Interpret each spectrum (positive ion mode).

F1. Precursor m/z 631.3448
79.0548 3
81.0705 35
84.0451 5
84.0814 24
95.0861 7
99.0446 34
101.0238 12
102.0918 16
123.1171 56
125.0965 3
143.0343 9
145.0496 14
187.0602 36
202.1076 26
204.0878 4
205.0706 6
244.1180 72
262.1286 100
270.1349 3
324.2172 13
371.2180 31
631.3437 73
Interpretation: Fragments with one fitting formula: 145.0496 C6H9O4+, 143.0343 C6H7O4+, 123.1171 C9H15+, 102.0918 C5H12NO+, 101.0238 C4H5O3+, 99.0446 C5H7O2+, 95.0861 C7H11+, 84.0814 C5H10N+, 81.0705 C6H9+. Retention 543 s.

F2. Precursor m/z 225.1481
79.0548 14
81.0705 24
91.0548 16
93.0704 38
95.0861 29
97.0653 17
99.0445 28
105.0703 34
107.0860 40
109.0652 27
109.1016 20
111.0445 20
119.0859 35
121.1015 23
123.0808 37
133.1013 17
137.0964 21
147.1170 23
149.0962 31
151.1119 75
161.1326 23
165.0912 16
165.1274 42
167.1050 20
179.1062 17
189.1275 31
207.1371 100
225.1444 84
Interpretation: Precursor loses H2O to 207.1371, 2 H2O to 189.1275, C2H4O2 to 165.1274, CH2O2 + H2O to 161.1326. Fragments with one fitting formula: 165.1274 C11H17O+, 161.1326 C12H17+, 151.1119 C10H15O+, 149.0962 C10H13O+, 147.1170 C11H15+, 137.0964 C9H13O+, 133.1013 C10H13+, 123.0808 C8H11O+, 121.1015 C9H13+, 119.0859 C9H11+, 111.0445 C6H7O2+, 109.1016 C8H13+, 109.0652 C7H9O+, 107.0860 C8H11+, 105.0703 C8H9+, 99.0445 C5H7O2+, 97.0653 C6H9O+, 95.0861 C7H11+, 93.0704 C7H9+, 91.0548 C7H7+, 81.0705 C6H9+, 79.0548 C6H7+. Retention 544 s.

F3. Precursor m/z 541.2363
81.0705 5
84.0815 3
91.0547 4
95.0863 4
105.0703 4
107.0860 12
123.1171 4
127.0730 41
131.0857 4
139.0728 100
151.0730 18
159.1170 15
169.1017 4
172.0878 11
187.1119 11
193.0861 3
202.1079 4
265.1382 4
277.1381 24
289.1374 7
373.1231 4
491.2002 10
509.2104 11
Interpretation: Precursor loses CH4O to 509.2104. Fragments with one fitting formula: 159.1170 C12H15+, 107.0860 C8H11+, 81.0705 C6H9+. Retention 546 s.

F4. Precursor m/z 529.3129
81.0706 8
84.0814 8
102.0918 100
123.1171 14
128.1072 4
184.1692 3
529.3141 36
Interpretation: Fragments with one fitting formula: 123.1171 C9H15+, 102.0918 C5H12NO+, 84.0814 C5H10N+. Retention 546 s.

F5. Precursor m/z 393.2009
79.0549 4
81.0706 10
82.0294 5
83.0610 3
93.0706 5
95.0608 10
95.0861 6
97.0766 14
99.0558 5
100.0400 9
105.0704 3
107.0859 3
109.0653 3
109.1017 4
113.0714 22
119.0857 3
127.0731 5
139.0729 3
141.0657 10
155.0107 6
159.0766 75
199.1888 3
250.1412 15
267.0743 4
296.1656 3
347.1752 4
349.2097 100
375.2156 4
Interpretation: Tentative composition C18H30N2NaO6+. A better scan would help confirm this. Retention 547 s.
Fragment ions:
- 81.0706 C6H9+
- 82.0294 C4H4NO+
- 93.0706 C7H9+
- 95.0608 C5H7N2+
- 95.0861 C7H11+
- 97.0766 C5H9N2+
- 99.0558 C4H7N2O+
- 100.0400 C4H6NO2+
- 113.0714 C5H9N2O+
- 127.0731 C5H12NaO2+
- 141.0657 C6H9N2O2+
- 159.0766 C6H11N2O3+
- 250.1412 C12H21NNaO3+
- 349.2097 C17H30N2NaO4+ (loss of CO2)

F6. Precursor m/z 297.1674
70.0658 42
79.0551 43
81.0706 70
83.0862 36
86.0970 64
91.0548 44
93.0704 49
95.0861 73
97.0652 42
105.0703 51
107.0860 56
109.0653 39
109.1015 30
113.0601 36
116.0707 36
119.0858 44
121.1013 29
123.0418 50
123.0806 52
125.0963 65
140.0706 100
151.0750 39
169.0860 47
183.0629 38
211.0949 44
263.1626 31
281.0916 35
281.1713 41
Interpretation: Fragments with one fitting formula: 125.0963 C8H13O+, 121.1013 C9H13+, 119.0858 C9H11+, 116.0707 C5H10NO2+, 113.0601 C6H9O2+, 109.1015 C8H13+, 107.0860 C8H11+, 105.0703 C8H9+, 97.0652 C6H9O+, 95.0861 C7H11+, 93.0704 C7H9+, 91.0548 C7H7+, 86.0970 C5H12N+. Retention 547 s.

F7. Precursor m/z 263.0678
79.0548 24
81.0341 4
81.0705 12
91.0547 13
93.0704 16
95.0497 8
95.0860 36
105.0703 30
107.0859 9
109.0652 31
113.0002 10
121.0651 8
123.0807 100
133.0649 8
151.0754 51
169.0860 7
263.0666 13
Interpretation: Tentative composition C10H16O6P+. Retention 548 s.
Fragment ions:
- 79.0548 C6H7+
- 81.0341 C5H5O+
- 81.0705 C6H9+
- 91.0547 C7H7+
- 93.0704 C7H9+
- 95.0497 C6H7O+
- 95.0860 C7H11+
- 105.0703 C8H9+
- 107.0859 C8H11+
- 109.0652 C7H9O+
- 113.0002 CH6O4P+
- 121.0651 C8H9O+
- 123.0807 C8H11O+
- 133.0649 C9H9O+
- 151.0754 C9H11O2+
- 169.0860 C9H13O3+ (loss of CH3O3P)
- 263.0666 precursor
Structure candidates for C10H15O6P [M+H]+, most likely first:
- COP1(=O)OCC2COC(=O)C2=C(C(C)C)O1 0.13
- CCCC1=C2C(=O)OCC2COP(=O)(OC)O1 0.03
- none of these 0.84

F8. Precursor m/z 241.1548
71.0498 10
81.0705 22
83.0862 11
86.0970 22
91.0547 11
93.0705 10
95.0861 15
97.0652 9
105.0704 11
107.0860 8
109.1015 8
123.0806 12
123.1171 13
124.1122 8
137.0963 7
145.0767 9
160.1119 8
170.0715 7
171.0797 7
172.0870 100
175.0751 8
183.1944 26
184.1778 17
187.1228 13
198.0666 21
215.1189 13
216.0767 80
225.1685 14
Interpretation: Tentative composition C12H21N2O3+. A better scan would help confirm this. Retention 548 s.

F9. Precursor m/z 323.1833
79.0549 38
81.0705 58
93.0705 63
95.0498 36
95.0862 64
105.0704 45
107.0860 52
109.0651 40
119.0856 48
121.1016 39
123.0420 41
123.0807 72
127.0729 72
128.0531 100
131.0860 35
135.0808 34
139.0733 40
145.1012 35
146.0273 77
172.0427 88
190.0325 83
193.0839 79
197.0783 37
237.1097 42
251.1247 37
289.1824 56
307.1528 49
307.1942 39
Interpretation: Ion formula C16H28NaO5+; adduct and structure open. Another ion of the same compound would help confirm this. Retention 550 s.
Fragment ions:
- 79.0549 C6H7+
- 81.0705 C6H9+
- 93.0705 C7H9+
- 95.0498 C6H7O+
- 95.0862 C7H11+
- 105.0704 C8H9+
- 107.0860 C8H11+
- 109.0651 C7H9O+
- 119.0856 C9H11+
- 121.1016 C9H13+
- 123.0420 C5H8NaO2+
- 123.0807 C8H11O+
- 127.0729 C5H12NaO2+
- 131.0860 C10H11+
- 135.0808 C9H11O+
- 139.0733 C6H12NaO2+
- 145.1012 C11H13+
- 193.0839 C9H14NaO3+
- 197.0783 C8H14NaO4+
- 237.1097 C11H18NaO4+ (loss of C5H10O)
- 307.1528 C15H24NaO5+ (loss of CH4)

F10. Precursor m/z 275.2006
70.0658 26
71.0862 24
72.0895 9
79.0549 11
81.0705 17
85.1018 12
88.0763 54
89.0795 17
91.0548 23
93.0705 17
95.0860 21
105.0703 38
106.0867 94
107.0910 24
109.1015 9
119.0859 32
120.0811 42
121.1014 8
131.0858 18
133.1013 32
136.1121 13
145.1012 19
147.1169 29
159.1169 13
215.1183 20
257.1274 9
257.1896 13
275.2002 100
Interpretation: Precursor loses H2O to 257.1896. Fragments with one fitting formula: 159.1169 C12H15+, 147.1169 C11H15+, 145.1012 C11H13+, 133.1013 C10H13+, 131.0858 C10H11+, 121.1014 C9H13+, 119.0859 C9H11+, 109.1015 C8H13+, 105.0703 C8H9+, 95.0860 C7H11+, 93.0705 C7H9+, 91.0548 C7H7+, 85.1018 C6H13+, 81.0705 C6H9+, 79.0549 C6H7+, 71.0862 C5H11+. Retention 550 s.

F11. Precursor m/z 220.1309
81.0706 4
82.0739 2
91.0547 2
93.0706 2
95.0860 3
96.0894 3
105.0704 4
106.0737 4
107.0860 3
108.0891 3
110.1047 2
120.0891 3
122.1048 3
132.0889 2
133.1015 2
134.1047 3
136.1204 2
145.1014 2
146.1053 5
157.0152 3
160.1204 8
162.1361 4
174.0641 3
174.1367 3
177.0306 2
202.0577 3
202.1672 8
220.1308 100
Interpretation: Fragments with one fitting formula: 107.0860 C8H11+, 95.0860 C7H11+, 93.0706 C7H9+. Retention 551 s.

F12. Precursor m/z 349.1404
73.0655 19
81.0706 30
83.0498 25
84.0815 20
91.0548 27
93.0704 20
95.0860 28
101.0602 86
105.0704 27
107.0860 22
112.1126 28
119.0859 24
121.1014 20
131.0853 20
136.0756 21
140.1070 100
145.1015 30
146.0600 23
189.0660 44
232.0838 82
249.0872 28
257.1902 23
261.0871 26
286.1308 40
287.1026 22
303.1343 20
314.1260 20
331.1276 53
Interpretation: Tentative composition C17H21N2O6+. A better scan would help confirm this. Retention 551 s.
Fragment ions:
- 73.0655 C4H9O+
- 81.0706 C6H9+
- 83.0498 C5H7O+
- 84.0815 C5H10N+
- 91.0548 C7H7+
- 93.0704 C7H9+
- 95.0860 C7H11+
- 101.0602 C5H9O2+
- 105.0704 C8H9+
- 107.0860 C8H11+
- 112.1126 C7H14N+
- 119.0859 C9H11+
- 121.1014 C9H13+
- 131.0853 C10H11+
- 136.0756 C8H10NO+
- 140.1070 C8H14NO+
- 145.1015 C11H13+
- 146.0600 C9H8NO+
- 189.0660 C10H9N2O2+
- 232.0838 C12H12N2O3+•
- 249.0872 C12H13N2O4+
- 261.0871 C13H13N2O4+ (loss of C4H8O2)
- 287.1026 C15H15N2O4+ (loss of C2H6O2)
- 303.1343 C16H19N2O4+ (loss of CH2O2)
- 314.1260 C17H18N2O4+•

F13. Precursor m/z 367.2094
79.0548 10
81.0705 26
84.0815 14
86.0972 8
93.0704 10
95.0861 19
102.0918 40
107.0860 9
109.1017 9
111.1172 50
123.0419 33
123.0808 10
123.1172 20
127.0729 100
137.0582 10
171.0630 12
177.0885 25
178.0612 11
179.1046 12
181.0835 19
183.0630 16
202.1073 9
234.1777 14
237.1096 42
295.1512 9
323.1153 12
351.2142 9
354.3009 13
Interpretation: Fragments with one fitting formula: 123.1172 C9H15+, 123.0808 C8H11O+, 111.1172 C8H15+, 109.1017 C8H13+, 107.0860 C8H11+, 102.0918 C5H12NO+, 95.0861 C7H11+, 93.0704 C7H9+, 81.0705 C6H9+, 79.0548 C6H7+. Retention 554 s.

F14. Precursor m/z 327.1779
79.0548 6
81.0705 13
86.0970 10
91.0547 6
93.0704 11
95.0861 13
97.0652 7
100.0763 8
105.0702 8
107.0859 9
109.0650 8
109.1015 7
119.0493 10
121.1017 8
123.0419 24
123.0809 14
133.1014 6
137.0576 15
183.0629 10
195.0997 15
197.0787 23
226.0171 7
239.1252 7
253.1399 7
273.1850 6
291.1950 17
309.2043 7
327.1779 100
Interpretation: Fragments with one fitting formula: 133.1014 C10H13+, 123.0809 C8H11O+, 121.1017 C9H13+, 109.1015 C8H13+, 109.0650 C7H9O+, 107.0859 C8H11+, 105.0702 C8H9+, 100.0763 C5H10NO+, 97.0652 C6H9O+, 95.0861 C7H11+, 93.0704 C7H9+, 91.0547 C7H7+, 86.0970 C5H12N+, 81.0705 C6H9+, 79.0548 C6H7+. Retention 554 s.

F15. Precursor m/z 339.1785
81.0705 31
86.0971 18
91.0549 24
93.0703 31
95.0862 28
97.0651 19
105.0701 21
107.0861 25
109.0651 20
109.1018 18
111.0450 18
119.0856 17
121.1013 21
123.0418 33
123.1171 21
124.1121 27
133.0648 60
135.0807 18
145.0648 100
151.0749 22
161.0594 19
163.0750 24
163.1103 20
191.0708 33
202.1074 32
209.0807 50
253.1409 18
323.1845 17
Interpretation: Fragments with one fitting formula: 135.0807 C9H11O+, 124.1121 C8H14N+, 123.1171 C9H15+, 121.1013 C9H13+, 119.0856 C9H11+, 109.1018 C8H13+, 109.0651 C7H9O+, 107.0861 C8H11+, 105.0701 C8H9+, 97.0651 C6H9O+, 95.0862 C7H11+, 93.0703 C7H9+, 91.0549 C7H7+, 86.0971 C5H12N+, 81.0705 C6H9+. Retention 555 s.

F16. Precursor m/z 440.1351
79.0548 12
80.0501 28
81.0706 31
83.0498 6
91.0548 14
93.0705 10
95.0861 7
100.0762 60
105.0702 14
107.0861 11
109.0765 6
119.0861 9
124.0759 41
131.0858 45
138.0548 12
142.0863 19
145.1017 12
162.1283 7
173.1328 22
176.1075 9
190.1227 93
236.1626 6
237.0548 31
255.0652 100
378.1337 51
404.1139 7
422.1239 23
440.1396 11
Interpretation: Formula candidates: C24H18N5O4+ (90% of fragment height); C23H22NO8+ (95% of fragment height). Assuming C24H18N5O4+: peaks explained: 404.1139 C24H14N5O2+, 255.0652 C15H11O4+, 237.0548 C15H9O3+, 138.0548 C7H8NO2+, 131.0858 C10H11+, 109.0765 C6H9N2+, 105.0702 C8H9+, 93.0705 C7H9+, 91.0548 C7H7+, 83.0498 C5H7O+, 81.0706 C6H9+, 80.0501 C5H6N+, 79.0548 C6H7+. Retention 557 s.

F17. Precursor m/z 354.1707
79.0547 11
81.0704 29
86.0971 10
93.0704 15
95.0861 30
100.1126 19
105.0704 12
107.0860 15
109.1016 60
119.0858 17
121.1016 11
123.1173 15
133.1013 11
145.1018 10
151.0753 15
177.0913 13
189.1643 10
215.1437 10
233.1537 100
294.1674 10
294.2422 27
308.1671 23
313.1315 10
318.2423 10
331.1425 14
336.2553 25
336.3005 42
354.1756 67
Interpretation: Fragments with one fitting formula: 145.1018 C11H13+, 133.1013 C10H13+, 123.1173 C9H15+, 121.1016 C9H13+, 119.0858 C9H11+, 109.1016 C8H13+, 107.0860 C8H11+, 105.0704 C8H9+, 100.1126 C6H14N+, 95.0861 C7H11+, 93.0704 C7H9+, 86.0971 C5H12N+, 81.0704 C6H9+, 79.0547 C6H7+. Retention 558 s.

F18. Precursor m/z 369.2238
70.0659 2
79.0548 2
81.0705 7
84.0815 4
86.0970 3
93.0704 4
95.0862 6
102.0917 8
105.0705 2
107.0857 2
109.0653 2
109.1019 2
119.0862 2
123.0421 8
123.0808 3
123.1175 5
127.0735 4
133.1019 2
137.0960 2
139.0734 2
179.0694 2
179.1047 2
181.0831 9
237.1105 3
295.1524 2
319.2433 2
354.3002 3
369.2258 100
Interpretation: Fragments with one fitting formula: 137.0960 C9H13O+, 133.1019 C10H13+, 123.1175 C9H15+, 123.0808 C8H11O+, 119.0862 C9H11+, 109.1019 C8H13+, 109.0653 C7H9O+, 107.0857 C8H11+, 105.0705 C8H9+, 102.0917 C5H12NO+, 95.0862 C7H11+, 93.0704 C7H9+, 86.0970 C5H12N+, 81.0705 C6H9+, 79.0548 C6H7+. Retention 559 s.

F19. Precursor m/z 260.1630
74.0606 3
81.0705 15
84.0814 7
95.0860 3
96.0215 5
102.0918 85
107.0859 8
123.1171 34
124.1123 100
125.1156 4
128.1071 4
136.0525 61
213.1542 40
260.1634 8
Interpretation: Likely formula C16H21NO2 ([M+H]+, ion C16H22NO2+). Retention 559 s.
Fragment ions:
- 81.0705 C6H9+
- 84.0814 C5H10N+
- 102.0918 C5H12NO+
- 107.0859 C8H11+
- 123.1171 C9H15+
- 124.1123 C8H14N+
- 136.0525 C8H8O2+•
- 260.1634 precursor

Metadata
Organism listed for the study: Streptomyces
Instrument: Q Exactive
This injection: extract: methanol
Data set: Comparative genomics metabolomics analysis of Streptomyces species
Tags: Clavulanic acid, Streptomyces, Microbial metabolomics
